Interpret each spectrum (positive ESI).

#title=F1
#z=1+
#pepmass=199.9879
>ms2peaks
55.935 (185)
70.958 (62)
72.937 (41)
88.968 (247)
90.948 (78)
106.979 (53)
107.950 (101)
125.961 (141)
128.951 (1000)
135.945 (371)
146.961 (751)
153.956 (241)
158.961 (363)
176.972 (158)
Reads as inorganic or metal-containing ion. Eluted at 243 s.

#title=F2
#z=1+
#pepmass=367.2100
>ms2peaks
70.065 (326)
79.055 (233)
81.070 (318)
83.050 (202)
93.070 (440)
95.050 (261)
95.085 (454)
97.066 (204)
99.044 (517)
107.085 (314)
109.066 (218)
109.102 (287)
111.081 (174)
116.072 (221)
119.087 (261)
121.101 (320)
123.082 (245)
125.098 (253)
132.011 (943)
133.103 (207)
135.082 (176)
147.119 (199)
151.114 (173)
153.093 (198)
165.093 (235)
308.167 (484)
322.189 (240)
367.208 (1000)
Neutral losses: CH3NO to 322.189. By mass alone: 123.082 C8H11O+, 121.101 C9H13+, 116.072 C5H10NO2+, 111.081 C7H11O+, 109.102 C8H13+, 109.066 C7H9O+, 107.085 C8H11+, 95.085 C7H11+, 81.070 C6H9+, 79.055 C6H7+, 70.065 C4H8N+. Commonly read as 70.065 (proline immonium), though other structures fit. Eluted at 242 s.

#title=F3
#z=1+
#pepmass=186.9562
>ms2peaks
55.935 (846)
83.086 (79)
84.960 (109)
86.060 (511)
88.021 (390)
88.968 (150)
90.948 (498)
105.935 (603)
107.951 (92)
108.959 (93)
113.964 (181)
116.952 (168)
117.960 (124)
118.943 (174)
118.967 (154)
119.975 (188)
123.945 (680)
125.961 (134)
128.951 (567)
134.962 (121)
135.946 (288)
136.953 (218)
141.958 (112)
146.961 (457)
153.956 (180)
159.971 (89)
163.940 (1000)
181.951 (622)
Reads as inorganic or metal-containing ion. Eluted at 241 s.

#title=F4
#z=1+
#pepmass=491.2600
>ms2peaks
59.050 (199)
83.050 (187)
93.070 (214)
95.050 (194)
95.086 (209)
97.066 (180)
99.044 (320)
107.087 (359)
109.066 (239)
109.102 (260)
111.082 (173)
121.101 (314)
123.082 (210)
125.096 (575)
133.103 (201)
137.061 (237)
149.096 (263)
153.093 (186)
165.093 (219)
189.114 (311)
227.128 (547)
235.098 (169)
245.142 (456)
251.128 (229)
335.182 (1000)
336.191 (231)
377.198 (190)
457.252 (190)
Likely formula C25H40O8 ([M+Na]+, ion C25H40NaO8+). Eluted at 240 s.
Annotated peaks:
  377.198 C21H29O6+ (C4H11NaO2 lost)
  335.182 C17H28NaO5+ (C8H12O3 lost)
  251.128 C14H19O4+
  235.098 C13H15O4+
  227.128 C12H19O4+
  149.096 C10H13O+
  137.061 C8H9O2+
  125.096 C8H13O+
  123.082 C8H11O+
  121.101 C9H13+
  111.082 C7H11O+
  109.102 C8H13+
  109.066 C7H9O+
  107.087 C8H11+
  99.044 C5H7O2+
  97.066 C6H9O+
  95.086 C7H11+
  95.050 C6H7O+
  93.070 C7H9+
  83.050 C5H7O+
  59.050 C3H7O+

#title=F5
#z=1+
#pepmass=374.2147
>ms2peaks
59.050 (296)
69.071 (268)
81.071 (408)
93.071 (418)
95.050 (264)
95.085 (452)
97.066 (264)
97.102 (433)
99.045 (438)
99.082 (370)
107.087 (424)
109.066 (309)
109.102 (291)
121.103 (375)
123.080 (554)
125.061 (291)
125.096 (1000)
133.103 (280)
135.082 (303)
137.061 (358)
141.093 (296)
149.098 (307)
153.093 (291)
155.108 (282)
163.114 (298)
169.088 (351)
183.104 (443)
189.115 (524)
Best ion formula, uncertain: C18H32NO7+. A better scan would help confirm this. Eluted at 242 s.
Annotated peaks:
  155.108 C9H15O2+
  125.096 C8H13O+
  125.061 C7H9O2+
  123.080 C8H11O+
  121.103 C9H13+
  109.102 C8H13+
  109.066 C7H9O+
  107.087 C8H11+
  99.082 C6H11O+
  99.045 C5H7O2+
  97.102 C7H13+
  97.066 C6H9O+
  95.085 C7H11+
  95.050 C6H7O+
  93.071 C7H9+
  81.071 C6H9+
  69.071 C5H9+
  59.050 C3H7O+

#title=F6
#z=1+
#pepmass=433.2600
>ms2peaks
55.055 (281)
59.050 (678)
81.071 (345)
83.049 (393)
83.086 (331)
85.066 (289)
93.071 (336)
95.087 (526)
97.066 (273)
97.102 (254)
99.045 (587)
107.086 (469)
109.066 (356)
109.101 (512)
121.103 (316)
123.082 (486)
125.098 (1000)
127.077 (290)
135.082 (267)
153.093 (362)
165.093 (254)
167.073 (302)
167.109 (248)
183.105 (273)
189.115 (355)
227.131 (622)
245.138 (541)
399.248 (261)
By mass alone: 109.101 C8H13+, 109.066 C7H9O+, 107.086 C8H11+, 99.045 C5H7O2+, 97.102 C7H13+, 97.066 C6H9O+, 95.087 C7H11+, 93.071 C7H9+, 85.066 C5H9O+, 83.086 C6H11+, 81.071 C6H9+, 59.050 C3H7O+, 55.055 C4H7+. Eluted at 240 s.

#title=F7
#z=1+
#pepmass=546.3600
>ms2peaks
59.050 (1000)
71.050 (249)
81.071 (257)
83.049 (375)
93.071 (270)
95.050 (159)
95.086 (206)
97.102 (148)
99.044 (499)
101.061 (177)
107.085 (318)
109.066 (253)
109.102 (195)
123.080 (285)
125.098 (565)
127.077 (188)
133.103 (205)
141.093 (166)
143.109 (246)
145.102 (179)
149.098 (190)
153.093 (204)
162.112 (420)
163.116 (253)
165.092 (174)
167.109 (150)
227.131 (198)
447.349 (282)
Best ion formula, uncertain: C28H52NO9+. Likely class: Fatty Acyls. Eluted at 242 s.
Annotated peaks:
  165.092 C10H13O2+
  162.112 C7H16NO3+
  145.102 C11H13+
  123.080 C8H11O+
  109.102 C8H13+
  109.066 C7H9O+
  107.085 C8H11+
  101.061 C5H9O2+
  99.044 C5H7O2+
  97.102 C7H13+
  95.086 C7H11+
  95.050 C6H7O+
  93.071 C7H9+
  83.049 C5H7O+
  81.071 C6H9+
  71.050 C4H7O+
  59.050 C3H7O+

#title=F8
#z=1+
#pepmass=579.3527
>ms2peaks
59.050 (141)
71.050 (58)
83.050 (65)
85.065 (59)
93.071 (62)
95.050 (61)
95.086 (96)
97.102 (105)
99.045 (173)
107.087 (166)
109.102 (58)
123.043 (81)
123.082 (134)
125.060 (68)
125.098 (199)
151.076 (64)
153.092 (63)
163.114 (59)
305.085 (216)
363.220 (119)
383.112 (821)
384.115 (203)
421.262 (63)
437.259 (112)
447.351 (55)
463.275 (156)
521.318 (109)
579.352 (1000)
By mass alone: 123.082 C8H11O+, 109.102 C8H13+, 107.087 C8H11+, 99.045 C5H7O2+, 97.102 C7H13+, 95.086 C7H11+, 93.071 C7H9+, 59.050 C3H7O+. Eluted at 242 s.

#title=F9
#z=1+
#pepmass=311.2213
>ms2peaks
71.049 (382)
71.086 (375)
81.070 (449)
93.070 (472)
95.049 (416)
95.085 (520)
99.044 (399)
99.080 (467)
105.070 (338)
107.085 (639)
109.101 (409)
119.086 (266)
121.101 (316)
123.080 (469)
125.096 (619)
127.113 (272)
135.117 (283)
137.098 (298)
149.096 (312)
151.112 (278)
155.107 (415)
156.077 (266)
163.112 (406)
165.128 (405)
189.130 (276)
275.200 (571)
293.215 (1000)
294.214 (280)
Composition C18H31O4+; not identified further. Eluted at 238 s.
Annotated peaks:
  275.200 C18H27O2+ (2 H2O lost)
  165.128 C11H17O+ (C7H14O3 lost)
  163.112 C11H15O+ (C7H16O3 lost)
  155.107 C9H15O2+ (C9H16O2 lost)
  151.112 C10H15O+ (C8H16O3 lost)
  149.096 C10H13O+ (C8H18O3 lost)
  135.117 C10H15+ (C8H16O4 lost)
  127.113 C8H15O+ (C10H16O3 lost)
  125.096 C8H13O+ (C10H18O3 lost)
  123.080 C8H11O+ (C10H20O3 lost)
  121.101 C9H13+ (C9H18O4 lost)
  119.086 C9H11+ (C9H20O4 lost)
  109.101 C8H13+
  107.085 C8H11+
  105.070 C8H9+
  99.080 C6H11O+
  99.044 C5H7O2+
  95.085 C7H11+
  95.049 C6H7O+
  93.070 C7H9+
  81.070 C6H9+
  71.086 C5H11+
  71.049 C4H7O+

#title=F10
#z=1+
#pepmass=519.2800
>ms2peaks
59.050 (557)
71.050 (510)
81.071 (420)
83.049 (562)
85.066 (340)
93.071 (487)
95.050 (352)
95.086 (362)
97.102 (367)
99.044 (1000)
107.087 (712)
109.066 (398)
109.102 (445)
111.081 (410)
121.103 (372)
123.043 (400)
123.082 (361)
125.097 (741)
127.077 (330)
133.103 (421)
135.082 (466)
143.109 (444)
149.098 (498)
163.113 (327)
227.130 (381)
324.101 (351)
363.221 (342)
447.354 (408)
By mass alone: 127.077 C7H11O2+, 123.082 C8H11O+, 111.081 C7H11O+, 109.102 C8H13+, 109.066 C7H9O+, 107.087 C8H11+, 97.102 C7H13+, 95.086 C7H11+, 93.071 C7H9+, 81.071 C6H9+, 59.050 C3H7O+. Eluted at 240 s.

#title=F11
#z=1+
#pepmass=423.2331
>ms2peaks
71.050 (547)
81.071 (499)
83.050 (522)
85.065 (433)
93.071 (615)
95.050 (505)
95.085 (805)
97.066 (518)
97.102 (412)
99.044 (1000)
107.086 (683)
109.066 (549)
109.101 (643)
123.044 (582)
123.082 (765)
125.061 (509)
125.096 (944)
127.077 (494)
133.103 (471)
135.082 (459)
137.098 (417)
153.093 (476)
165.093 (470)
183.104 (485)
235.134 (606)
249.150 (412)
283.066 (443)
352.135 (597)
By mass alone: 127.077 C7H11O2+, 125.061 C7H9O2+, 123.082 C8H11O+, 109.101 C8H13+, 109.066 C7H9O+, 107.086 C8H11+, 97.102 C7H13+, 95.085 C7H11+, 93.071 C7H9+, 81.071 C6H9+. Eluted at 241 s.

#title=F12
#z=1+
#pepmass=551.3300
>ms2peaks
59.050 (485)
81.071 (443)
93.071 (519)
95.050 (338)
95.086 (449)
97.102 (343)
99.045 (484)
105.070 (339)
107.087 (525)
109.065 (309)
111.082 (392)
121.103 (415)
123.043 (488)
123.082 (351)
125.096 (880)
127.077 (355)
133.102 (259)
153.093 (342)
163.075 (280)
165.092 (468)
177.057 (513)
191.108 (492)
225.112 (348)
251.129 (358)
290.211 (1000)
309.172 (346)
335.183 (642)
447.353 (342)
By mass alone: 133.102 C10H13+, 123.082 C8H11O+, 121.103 C9H13+, 111.082 C7H11O+, 107.087 C8H11+, 105.070 C8H9+, 97.102 C7H13+, 95.086 C7H11+, 93.071 C7H9+, 81.071 C6H9+, 59.050 C3H7O+. Eluted at 238 s.

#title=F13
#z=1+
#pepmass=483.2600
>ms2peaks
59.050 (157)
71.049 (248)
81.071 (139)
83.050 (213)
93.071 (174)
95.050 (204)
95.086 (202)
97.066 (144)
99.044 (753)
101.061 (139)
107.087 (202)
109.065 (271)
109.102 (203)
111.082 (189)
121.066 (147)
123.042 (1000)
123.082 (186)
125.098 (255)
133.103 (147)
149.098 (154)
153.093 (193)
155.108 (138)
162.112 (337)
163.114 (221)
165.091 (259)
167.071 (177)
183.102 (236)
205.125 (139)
By mass alone: 123.082 C8H11O+, 111.082 C7H11O+, 109.102 C8H13+, 107.087 C8H11+, 97.066 C6H9O+, 95.086 C7H11+, 93.071 C7H9+, 81.071 C6H9+, 59.050 C3H7O+. Eluted at 242 s.

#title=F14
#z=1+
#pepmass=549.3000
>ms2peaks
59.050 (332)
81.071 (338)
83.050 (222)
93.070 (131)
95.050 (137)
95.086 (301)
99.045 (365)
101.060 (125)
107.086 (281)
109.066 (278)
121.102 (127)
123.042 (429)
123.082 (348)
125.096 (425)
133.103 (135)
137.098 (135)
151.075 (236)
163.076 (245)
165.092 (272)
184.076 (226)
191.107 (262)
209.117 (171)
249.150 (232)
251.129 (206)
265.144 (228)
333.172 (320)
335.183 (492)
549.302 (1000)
By mass alone: 137.098 C9H13O+, 123.082 C8H11O+, 121.102 C9H13+, 109.066 C7H9O+, 107.086 C8H11+, 95.086 C7H11+, 93.070 C7H9+, 81.071 C6H9+, 59.050 C3H7O+. Eluted at 239 s.

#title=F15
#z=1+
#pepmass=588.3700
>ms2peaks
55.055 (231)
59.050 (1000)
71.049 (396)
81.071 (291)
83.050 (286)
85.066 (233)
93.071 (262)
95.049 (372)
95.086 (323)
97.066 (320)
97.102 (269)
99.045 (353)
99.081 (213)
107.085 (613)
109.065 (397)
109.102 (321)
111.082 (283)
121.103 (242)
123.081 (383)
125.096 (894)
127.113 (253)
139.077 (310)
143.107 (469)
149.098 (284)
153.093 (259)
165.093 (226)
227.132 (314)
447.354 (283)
Best ion formula, uncertain: C30H54NO10+. A better scan would help confirm this. Eluted at 240 s.
Annotated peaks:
  143.107 C8H15O2+
  125.096 C8H13O+
  123.081 C8H11O+
  121.103 C9H13+
  111.082 C7H11O+
  109.102 C8H13+
  109.065 C7H9O+
  107.085 C8H11+
  99.081 C6H11O+
  99.045 C5H7O2+
  97.102 C7H13+
  97.066 C6H9O+
  95.086 C7H11+
  95.049 C6H7O+
  93.071 C7H9+
  85.066 C5H9O+
  83.050 C5H7O+
  81.071 C6H9+
  71.049 C4H7O+
  59.050 C3H7O+
  55.055 C4H7+

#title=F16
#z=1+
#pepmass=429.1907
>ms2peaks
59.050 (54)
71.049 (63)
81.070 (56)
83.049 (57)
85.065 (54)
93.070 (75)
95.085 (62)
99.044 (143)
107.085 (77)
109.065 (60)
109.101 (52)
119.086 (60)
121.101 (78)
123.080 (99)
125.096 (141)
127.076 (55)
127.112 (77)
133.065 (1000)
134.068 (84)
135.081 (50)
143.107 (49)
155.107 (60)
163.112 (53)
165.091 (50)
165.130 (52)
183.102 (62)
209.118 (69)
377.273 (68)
Best ion formula, uncertain: C24H29O7+. Eluted at 241 s.
Annotated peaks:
  209.118 C12H17O3+
  183.102 C10H15O3+
  165.091 C10H13O2+
  163.112 C11H15O+
  155.107 C9H15O2+
  143.107 C8H15O2+
  135.081 C9H11O+
  133.065 C9H9O+
  127.112 C8H15O+
  127.076 C7H11O2+
  125.096 C8H13O+
  123.080 C8H11O+
  121.101 C9H13+
  119.086 C9H11+
  109.101 C8H13+
  109.065 C7H9O+
  107.085 C8H11+
  99.044 C5H7O2+
  95.085 C7H11+
  93.070 C7H9+
  85.065 C5H9O+
  83.049 C5H7O+
  81.070 C6H9+
  71.049 C4H7O+
  59.050 C3H7O+

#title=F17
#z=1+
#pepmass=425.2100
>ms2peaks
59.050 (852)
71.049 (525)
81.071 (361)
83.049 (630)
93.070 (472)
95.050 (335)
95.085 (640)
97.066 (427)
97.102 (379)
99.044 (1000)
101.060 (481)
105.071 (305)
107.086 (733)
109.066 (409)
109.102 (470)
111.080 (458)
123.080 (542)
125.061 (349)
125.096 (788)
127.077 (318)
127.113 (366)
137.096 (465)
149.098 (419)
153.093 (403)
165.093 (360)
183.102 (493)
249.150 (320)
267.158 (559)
By mass alone: 127.113 C8H15O+, 125.061 C7H9O2+, 109.102 C8H13+, 109.066 C7H9O+, 107.086 C8H11+, 105.071 C8H9+, 97.102 C7H13+, 97.066 C6H9O+, 95.085 C7H11+, 95.050 C6H7O+, 81.071 C6H9+, 59.050 C3H7O+. Eluted at 239 s.

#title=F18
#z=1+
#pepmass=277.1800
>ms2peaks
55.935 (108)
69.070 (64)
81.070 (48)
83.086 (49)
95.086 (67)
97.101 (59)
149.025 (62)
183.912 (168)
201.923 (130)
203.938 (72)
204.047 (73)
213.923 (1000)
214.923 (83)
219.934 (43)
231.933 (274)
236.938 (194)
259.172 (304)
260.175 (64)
Best ion formula, uncertain: C17H25O3+. A better scan would help confirm this. Some main peaks are unassigned, so the spectrum may be mixed. Eluted at 239 s.

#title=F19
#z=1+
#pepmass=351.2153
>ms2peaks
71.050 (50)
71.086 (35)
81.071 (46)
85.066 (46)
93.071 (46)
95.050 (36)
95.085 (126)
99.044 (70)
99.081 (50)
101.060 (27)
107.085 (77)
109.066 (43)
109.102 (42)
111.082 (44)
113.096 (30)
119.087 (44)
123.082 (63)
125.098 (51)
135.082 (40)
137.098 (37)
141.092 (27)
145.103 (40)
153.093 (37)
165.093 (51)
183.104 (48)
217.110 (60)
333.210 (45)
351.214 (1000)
Likely formula C20H30O5 ([M+H]+, ion C20H31O5+). Eluted at 238 s.
Annotated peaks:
  351.214 precursor
  141.092 C8H13O2+
  123.082 C8H11O+
  113.096 C7H13O+
  111.082 C7H11O+
  109.102 C8H13+
  109.066 C7H9O+
  107.085 C8H11+
  101.060 C5H9O2+
  99.081 C6H11O+
  99.044 C5H7O2+
  95.085 C7H11+
  95.050 C6H7O+
  93.071 C7H9+
  85.066 C5H9O+
  81.071 C6H9+
  71.086 C5H11+
  71.050 C4H7O+

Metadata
Organism: Homo sapiens
Acquired on: Q Exactive
Preparation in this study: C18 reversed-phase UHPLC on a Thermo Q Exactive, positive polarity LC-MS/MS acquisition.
Run details: method: C18 RP-UHPLC, positive mode, Q Exactive; material: feces
Dataset: ONR HumanStudy
Accession: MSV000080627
